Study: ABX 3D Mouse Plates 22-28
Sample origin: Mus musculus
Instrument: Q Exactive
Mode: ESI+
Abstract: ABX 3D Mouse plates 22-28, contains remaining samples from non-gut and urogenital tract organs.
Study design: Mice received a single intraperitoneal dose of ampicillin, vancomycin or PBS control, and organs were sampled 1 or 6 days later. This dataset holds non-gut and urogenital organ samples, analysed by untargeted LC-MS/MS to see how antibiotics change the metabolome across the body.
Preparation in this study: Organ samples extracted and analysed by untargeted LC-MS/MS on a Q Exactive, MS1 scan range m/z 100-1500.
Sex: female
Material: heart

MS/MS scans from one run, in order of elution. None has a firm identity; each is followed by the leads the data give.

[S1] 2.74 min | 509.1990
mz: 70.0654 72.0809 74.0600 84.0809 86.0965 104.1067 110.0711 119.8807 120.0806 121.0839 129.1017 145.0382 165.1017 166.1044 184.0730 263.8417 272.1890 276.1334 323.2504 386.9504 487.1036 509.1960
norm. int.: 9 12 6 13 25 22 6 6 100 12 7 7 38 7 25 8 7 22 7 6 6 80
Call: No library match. No confident formula. By mass alone: 165.1017 C9H13N2O+, 129.1017 C6H13N2O+, 120.0806 C8H10N+, 110.0711 C5H8N3+, 104.1067 C5H14NO+, 86.0965 C5H12N+, 84.0809 C5H10N+, 74.0600 C3H8NO+, 72.0809 C4H10N+, 70.0654 C4H8N+. Often a marker: 120.0806 (phenylalanine immonium), 104.1067 (choline); isomers are possible.

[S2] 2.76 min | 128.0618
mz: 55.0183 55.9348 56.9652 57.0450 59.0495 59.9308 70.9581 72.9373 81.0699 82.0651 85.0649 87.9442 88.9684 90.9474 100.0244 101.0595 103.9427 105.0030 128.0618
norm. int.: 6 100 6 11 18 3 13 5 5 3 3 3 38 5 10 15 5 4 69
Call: Likely inorganic or metal-containing ion.

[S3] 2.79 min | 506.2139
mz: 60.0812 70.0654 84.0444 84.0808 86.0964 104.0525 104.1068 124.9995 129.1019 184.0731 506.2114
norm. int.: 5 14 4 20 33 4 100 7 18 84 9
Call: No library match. No confident formula. By mass alone: 129.1019 C6H13N2O+, 104.1068 C5H14NO+, 86.0964 C5H12N+, 84.0808 C5H10N+, 70.0654 C4H8N+. Often a marker: 104.1068 (choline), 84.0808 (lysine or pipecolate immonium); isomers are possible.

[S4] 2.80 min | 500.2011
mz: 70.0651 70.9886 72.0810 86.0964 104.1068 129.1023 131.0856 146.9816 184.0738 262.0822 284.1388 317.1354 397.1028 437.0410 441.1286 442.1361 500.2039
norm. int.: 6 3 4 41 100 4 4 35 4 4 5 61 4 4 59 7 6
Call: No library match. No confident formula. Neutral losses: C3H9N to 441.1286. By mass alone: 104.1068 C5H14NO+, 86.0964 C5H12N+, 70.0651 C4H8N+. Often a marker: 104.1068 (choline); isomers are possible.

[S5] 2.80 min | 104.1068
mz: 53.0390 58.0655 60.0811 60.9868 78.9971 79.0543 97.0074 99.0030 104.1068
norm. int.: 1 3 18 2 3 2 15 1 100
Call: C5H14NO, seen as [M]+; assigned to Choline, C[N+](C)(C)CCO.

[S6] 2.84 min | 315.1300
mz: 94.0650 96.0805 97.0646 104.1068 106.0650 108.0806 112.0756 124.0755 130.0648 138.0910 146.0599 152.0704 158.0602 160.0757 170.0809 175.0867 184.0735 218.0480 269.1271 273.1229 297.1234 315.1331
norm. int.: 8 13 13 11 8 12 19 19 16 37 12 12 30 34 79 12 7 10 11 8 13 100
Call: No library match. No confident formula. By mass alone: 170.0809 C8H12NO3+, 152.0704 C8H10NO2+, 138.0910 C8H12NO+, 130.0648 C9H8N+, 124.0755 C7H10NO+, 112.0756 C6H10NO+, 108.0806 C7H10N+, 106.0650 C7H8N+, 104.1068 C5H14NO+, 97.0646 C6H9O+, 96.0805 C6H10N+, 94.0650 C6H8N+. Often a marker: 130.0648 (indole methylene); isomers are possible.

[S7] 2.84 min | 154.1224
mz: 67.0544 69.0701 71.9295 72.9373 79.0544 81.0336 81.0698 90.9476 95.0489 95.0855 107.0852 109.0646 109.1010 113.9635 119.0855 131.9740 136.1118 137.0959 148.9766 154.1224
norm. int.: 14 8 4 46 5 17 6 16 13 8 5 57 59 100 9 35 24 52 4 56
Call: Ion formula C9H16NO+; adduct and structure open.
Peaks: 67.0544 C5H7+ (loss of C4H9NO); 69.0701 C5H9+ (loss of C4H7NO); 79.0544 C6H7+ (loss of C3H9NO); 81.0336 C5H5O+ (loss of C4H11N); 81.0698 C6H9+ (loss of C3H7NO); 95.0489 C6H7O+ (loss of C3H9N); 95.0855 C7H11+ (loss of C2H5NO); 107.0852 C8H11+ (loss of CH5NO); 109.0646 C7H9O+ (loss of C2H7N); 109.1010 C8H13+ (loss of CH3NO); 119.0855 C9H11+ (loss of H2O + NH3); 136.1118 C9H14N+ (loss of H2O); 137.0959 C9H13O+ (loss of NH3); 154.1224 precursor

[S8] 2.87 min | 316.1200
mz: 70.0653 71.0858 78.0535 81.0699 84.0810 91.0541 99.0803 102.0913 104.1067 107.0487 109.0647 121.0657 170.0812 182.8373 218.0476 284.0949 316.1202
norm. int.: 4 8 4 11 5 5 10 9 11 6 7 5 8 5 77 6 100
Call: C17H19ClN3O+; most likely C17H18ClN3O as [M+H]+. No structure assigned. A better scan would help confirm this.
Peaks: 70.0653 C4H8N+; 71.0858 C5H11+; 81.0699 C6H9+; 84.0810 C5H10N+; 91.0541 C7H7+; 99.0803 C6H11O+; 102.0913 C5H12NO+; 104.1067 C5H14NO+; 107.0487 C7H7O+; 109.0647 C7H9O+; 218.0476 C11H9ClN3+ (loss of C6H10O); 284.0949 C16H15ClN3+ (loss of CH4O); 316.1202 precursor
